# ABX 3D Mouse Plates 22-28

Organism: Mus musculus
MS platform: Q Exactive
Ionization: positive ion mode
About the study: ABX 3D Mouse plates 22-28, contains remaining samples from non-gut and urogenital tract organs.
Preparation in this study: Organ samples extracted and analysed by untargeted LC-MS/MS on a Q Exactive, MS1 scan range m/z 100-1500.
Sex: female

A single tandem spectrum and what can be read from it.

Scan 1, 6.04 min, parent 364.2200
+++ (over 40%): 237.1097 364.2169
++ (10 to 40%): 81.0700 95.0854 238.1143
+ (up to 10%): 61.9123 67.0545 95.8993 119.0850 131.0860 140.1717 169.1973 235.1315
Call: Fragments with one fitting formula: 131.0860 C10H11+, 119.0850 C9H11+, 95.0854 C7H11+, 81.0700 C6H9+, 67.0545 C5H7+. No formula scored well. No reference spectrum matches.
